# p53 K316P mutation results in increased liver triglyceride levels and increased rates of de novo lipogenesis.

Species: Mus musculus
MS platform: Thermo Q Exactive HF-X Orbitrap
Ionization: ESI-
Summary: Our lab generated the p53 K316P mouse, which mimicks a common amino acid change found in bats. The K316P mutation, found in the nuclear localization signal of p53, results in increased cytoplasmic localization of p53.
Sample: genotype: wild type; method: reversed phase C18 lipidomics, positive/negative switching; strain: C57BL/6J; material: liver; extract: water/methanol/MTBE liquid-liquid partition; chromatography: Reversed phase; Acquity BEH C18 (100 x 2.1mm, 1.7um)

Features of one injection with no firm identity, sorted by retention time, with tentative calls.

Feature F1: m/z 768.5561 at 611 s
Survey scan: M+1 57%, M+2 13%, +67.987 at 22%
1. 78.9580,8
2. 168.0428,7 C4H11NO4P-
3. 255.2335,24 C16H31O2-
4. 277.2176,100 C18H29O2-
5. 279.2341,14 C18H31O2-
6. 281.2494,10 C18H33O2-
7. 283.2639,46
8. 302.1880,8
9. 305.2489,52 C20H33O2-
10. 306.2539,7
What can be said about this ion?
Likely formula C43H80NO8P ([M-H]-, ion C43H79NO8P-). Likely class: Glycerophospholipids.
Ranked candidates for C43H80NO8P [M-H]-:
PE-NMe2(18:3(9Z,12Z,15Z)/18:0), CCC=CCC=CCC=CCCCCCCCC(=O)OCC(COP(=O)(O)OCCN(C)C)OC(=O)CCCCCCCCCCCCCCCCC, p=0.29
other, p=0.71

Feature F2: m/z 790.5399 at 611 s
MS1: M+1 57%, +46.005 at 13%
1. 61.0061,27
2. 110.8696,12
3. 225.8535,13
4. 267.2329,13 C17H31O2-
5. 281.2492,100 C18H33O2-
6. 285.2585,28
7. 329.2503,63 C22H33O2-
8. 339.9682,14
9. 416.3526,14
10. 696.4172,16
Which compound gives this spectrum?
Likely formula C45H78NO8P ([M-H]-, ion C45H77NO8P-). Likely class: Glycerophospholipids.

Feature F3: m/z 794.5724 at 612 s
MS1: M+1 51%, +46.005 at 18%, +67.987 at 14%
1. 61.0070,8
2. 78.9579,19
3. 168.0424,13
4. 255.2334,79 C16H31O2-
5. 283.2650,6 C18H35O2-
6. 303.2350,8 C20H31O2-
7. 305.2474,11
8. 331.2645,100 C22H35O2-
9. 351.2612,6
10. 712.9956,8
Which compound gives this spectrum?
Likely formula C45H82NO8P ([M-H]-, ion C45H81NO8P-). Likely class: Glycerophospholipids. A better scan would help confirm this.
Ranked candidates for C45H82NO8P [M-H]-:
PE-NMe2(20:3(5Z,8Z,11Z)/18:1(11Z)), CCCCCCC=CCCCCCCCCCC(=O)OC(COC(=O)CCCC=CCC=CCC=CCCCCCCCC)COP(=O)(O)OCCN(C)C, p=0.16
PE-NMe2(18:1(11Z)/20:3(8Z,11Z,14Z)), CCCCCC=CCC=CCC=CCCCCCCC(=O)OC(COC(=O)CCCCCCCCCC=CCCCCCC)COP(=O)(O)OCCN(C)C, p=0.13
other, p=0.71

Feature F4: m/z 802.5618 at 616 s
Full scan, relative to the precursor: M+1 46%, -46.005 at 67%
1. 60.9984,7
2. 255.2328,30
3. 279.2329,100 C18H31O2-
4. 302.1906,10 C15H29NO3P-
5. 429.6910,5
6. 529.4641,6 C35H61O3-
7. 745.5694,5
What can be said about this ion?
Ion formula probably C43H81NO10P-. Likely class: Glycerophospholipids.

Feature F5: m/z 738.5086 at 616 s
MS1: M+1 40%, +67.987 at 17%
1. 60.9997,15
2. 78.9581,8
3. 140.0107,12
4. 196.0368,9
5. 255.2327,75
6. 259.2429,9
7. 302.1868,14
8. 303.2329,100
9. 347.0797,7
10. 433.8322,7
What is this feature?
Ion formula probably C41H73NO8P-. A better scan would help confirm this.

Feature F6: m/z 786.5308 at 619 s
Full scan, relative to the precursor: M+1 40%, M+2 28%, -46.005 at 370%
1. 61.0038,15
2. 78.9579,33
3. 105.0302,8
4. 152.9953,52
5. 153.0965,8
6. 167.1918,8
7. 279.2331,46 C18H31O2-
8. 283.2642,100 C18H35O2-
9. 419.2585,17 C21H40O6P-
10. 749.9900,9
Identity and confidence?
Composition C42H77NO10P-; not identified further. Likely class: Glycerophospholipids. A better scan would help confirm this.

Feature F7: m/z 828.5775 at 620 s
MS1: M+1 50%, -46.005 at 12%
1. 60.9987,25
2. 61.0017,15
3. 66.9189,13
4. 72.0914,15
5. 255.2317,43
6. 277.2174,34 C18H29O2-
7. 279.2341,52 C18H31O2-
8. 281.2485,18
9. 283.2649,25 C18H35O2-
10. 305.2487,100 C20H33O2-
Annotation?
Ion formula probably C45H83NO10P-.

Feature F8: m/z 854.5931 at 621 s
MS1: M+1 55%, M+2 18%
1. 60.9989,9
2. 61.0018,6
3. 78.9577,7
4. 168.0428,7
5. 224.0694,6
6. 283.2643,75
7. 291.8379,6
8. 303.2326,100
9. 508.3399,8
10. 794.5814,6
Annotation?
Composition C47H85NO10P-; not identified further.

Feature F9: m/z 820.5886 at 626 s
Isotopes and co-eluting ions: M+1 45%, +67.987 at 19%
1. 61.0071,16
2. 78.9581,23
3. 168.0426,16 C8H8O4-•
4. 283.2643,100 C18H35O2-
5. 285.2578,13
6. 303.2333,39 C20H31O2-
7. 309.2803,34 C20H37O2-
8. 329.2491,100 C22H33O2-
9. 447.4790,11
10. 712.9297,12
What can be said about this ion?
Likely formula C47H84NO8P ([M-H]-, ion C47H83NO8P-). Likely class: Glycerophospholipids.
Ranked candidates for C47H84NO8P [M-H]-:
CCC=CCC=CCC=CCC=CCCCCCCC(=O)OCC(COP(=O)(O)OCCN(C)C)OC(=O)CCCCCCCCCC=CCCCCCCCC, p=0.24
CCCCCC=CCC=CCC=CCC=CCC=CCCC(=O)OCC(COP(=O)(O)OCCN(C)C)OC(=O)CCCCCCCCCCCCCCCCC, p=0.04
other, p=0.72

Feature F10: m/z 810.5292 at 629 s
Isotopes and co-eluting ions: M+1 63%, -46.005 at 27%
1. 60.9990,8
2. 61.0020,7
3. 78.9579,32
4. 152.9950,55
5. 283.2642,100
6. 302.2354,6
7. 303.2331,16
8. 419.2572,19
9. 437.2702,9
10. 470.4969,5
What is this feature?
Composition C44H77NO10P-; not identified further.

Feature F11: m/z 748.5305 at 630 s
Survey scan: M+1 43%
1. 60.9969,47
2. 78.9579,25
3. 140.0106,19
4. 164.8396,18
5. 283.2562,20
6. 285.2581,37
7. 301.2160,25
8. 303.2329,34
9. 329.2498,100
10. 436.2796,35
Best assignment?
Composition C43H75NO7P-; not identified further. A better scan would help confirm this.

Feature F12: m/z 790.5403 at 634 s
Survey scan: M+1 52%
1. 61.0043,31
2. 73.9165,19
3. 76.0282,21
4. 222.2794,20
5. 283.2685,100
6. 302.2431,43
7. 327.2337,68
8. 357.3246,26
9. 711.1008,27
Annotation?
Ion formula probably C45H77NO8P-. Much of the strong signal is not assigned to this ion.

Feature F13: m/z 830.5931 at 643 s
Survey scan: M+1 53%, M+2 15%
1. 150.0790,6
2. 279.2331,100 C18H31O2-
3. 283.2642,31 C18H35O2-
4. 501.3627,5
5. 531.5206,6
6. 563.4338,6 C34H59O6-
7. 573.7263,7
Annotation?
Likely the lipid PC 36:2 (C44H84NO8P, [M+HCOO]-).

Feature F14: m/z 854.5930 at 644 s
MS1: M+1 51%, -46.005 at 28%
1. 61.0012,28
2. 124.8863,12
3. 126.0271,13
4. 283.2644,82 C18H35O2-
5. 302.2385,24
6. 303.2338,100 C20H31O2-
Identity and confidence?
Ion formula probably C47H85NO10P-. Likely class: Glycerophospholipids.

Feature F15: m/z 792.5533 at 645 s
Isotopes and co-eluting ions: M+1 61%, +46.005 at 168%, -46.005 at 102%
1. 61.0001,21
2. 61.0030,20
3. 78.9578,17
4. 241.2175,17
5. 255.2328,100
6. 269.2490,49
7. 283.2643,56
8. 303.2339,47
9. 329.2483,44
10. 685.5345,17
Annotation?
Composition C45H79NO8P-; not identified further.

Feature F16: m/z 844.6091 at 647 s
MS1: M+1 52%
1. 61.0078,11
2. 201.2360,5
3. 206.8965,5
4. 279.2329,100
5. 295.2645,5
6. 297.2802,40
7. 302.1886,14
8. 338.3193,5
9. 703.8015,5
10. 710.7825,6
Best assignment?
Composition C46H87NO10P-; not identified further.

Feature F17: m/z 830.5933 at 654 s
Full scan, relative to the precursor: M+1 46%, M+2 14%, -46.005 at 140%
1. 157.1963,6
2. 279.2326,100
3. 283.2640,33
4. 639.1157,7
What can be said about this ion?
Ion formula probably C45H85NO10P-.

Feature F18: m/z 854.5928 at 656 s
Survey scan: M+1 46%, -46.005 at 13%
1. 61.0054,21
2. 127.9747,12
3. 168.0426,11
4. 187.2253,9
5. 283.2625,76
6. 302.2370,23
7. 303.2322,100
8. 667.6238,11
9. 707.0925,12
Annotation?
Ion formula probably C47H85NO10P-. A better scan would help confirm this.

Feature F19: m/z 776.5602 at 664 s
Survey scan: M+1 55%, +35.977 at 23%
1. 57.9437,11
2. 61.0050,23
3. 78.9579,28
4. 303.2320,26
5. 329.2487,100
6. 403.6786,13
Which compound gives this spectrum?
Likely formula C45H80NO7P ([M-H]-, ion C45H79NO7P-).

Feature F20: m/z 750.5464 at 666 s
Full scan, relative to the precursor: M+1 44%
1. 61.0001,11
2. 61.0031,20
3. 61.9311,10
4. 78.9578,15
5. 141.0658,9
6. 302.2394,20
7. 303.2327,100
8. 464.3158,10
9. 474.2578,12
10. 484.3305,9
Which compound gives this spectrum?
Ion formula probably C43H77NO7P-.

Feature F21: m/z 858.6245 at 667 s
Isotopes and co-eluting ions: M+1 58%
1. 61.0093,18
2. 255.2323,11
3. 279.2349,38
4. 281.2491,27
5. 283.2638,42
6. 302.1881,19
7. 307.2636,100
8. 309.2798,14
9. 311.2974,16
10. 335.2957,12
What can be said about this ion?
Ion formula probably C47H89NO10P-.

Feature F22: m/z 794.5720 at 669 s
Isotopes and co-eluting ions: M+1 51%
1. 61.0030,17
2. 66.8825,10
3. 140.0100,10
4. 283.2646,68 C18H35O2-
5. 303.2325,38
6. 311.2966,18 C20H39O2-
7. 331.2644,100 C22H35O2-
8. 389.1860,10
9. 454.9660,11
10. 628.7468,10
Identity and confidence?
Likely formula C45H82NO8P ([M-H]-, ion C45H81NO8P-). Likely class: Glycerophospholipids. A better scan would help confirm this.

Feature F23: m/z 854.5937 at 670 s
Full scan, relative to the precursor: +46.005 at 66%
1. 61.0022,27
2. 155.1061,12
3. 168.0428,12 C4H11NO4P-
4. 183.0273,11
5. 283.2649,59 C18H35O2-
6. 303.2331,100 C20H31O2-
7. 399.0099,14
8. 543.9554,12
9. 615.7182,12
10. 640.4210,13 C31H63NO10P-
What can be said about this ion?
Likely formula C46H84NO8P ([M+HCOO]-, ion C47H85NO10P-). Likely class: Glycerophospholipids.

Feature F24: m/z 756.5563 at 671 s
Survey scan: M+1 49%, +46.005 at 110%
1. 61.0012,18
2. 61.0043,11
3. 118.0509,9 C4H8NO3-
4. 124.1563,9
5. 191.7790,10
6. 204.1198,9
7. 279.2329,100 C18H31O2-
8. 297.2809,21 C19H37O2-
9. 411.1400,10
10. 716.2991,9
What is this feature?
Likely formula C42H80NO8P ([M-H]-, ion C42H79NO8P-). Likely class: Glycerophospholipids.

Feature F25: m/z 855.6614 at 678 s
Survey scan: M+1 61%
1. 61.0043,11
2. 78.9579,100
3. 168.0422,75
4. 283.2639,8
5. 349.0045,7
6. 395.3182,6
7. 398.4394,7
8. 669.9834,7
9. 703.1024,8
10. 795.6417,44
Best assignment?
Composition C48H92N2O8P-; not identified further.

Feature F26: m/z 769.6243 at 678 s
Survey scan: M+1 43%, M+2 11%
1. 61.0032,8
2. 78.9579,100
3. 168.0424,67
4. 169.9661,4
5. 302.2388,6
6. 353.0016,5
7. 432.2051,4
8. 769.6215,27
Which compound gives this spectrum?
Ion formula probably C44H86N2O6P-. This ion alone may not settle the call.

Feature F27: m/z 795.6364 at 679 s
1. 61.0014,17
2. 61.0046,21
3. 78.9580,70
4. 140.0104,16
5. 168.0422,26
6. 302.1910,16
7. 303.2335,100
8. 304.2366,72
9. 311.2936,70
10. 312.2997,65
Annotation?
Ion formula probably C46H88N2O6P-. A better scan would help confirm this. The spectrum may be mixed.

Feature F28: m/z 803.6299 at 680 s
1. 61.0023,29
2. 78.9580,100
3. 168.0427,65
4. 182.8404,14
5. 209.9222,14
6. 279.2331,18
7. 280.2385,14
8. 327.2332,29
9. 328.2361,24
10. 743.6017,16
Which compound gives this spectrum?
Ion formula probably C44H88N2O8P-. A better scan would help confirm this. The spectrum may be mixed.

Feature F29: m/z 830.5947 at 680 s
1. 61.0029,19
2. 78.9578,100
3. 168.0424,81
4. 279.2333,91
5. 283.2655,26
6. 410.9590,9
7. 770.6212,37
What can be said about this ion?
Composition C45H85NO10P-; not identified further. A better scan would help confirm this. The spectrum may be mixed.

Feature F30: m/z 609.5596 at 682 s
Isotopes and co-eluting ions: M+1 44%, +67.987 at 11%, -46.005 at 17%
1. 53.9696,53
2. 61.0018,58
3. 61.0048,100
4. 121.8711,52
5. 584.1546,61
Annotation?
Ion formula probably C37H73N2O4-. This ion alone may not settle the call.

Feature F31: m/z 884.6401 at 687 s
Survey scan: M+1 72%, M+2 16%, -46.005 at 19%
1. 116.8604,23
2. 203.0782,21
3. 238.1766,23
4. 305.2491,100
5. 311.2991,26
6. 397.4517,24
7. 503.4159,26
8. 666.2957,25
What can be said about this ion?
Ion formula probably C49H91NO10P-.

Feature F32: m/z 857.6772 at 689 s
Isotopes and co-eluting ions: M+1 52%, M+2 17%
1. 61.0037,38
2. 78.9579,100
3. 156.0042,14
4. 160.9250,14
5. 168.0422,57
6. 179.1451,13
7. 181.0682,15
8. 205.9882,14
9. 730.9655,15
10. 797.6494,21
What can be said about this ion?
Composition C48H94N2O8P-; not identified further. A better scan would help confirm this.

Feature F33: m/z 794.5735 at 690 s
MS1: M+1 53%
1. 61.0034,25
2. 63.9321,13
3. 67.8802,11
4. 210.1992,11
5. 241.1213,11 C9H22O5P-
6. 255.2340,18 C16H31O2-
7. 283.2650,21 C18H35O2-
8. 303.2332,100 C20H31O2-
9. 311.2962,39 C20H39O2-
10. 331.2656,16 C22H35O2-
What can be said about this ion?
Likely formula C45H82NO8P ([M-H]-, ion C45H81NO8P-). Likely class: Glycerophospholipids.

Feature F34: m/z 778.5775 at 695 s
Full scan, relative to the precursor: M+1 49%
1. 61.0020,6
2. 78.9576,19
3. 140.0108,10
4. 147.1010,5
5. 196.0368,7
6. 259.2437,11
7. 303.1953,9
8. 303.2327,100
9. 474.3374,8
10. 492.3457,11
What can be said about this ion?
Composition C45H81NO7P-; not identified further.
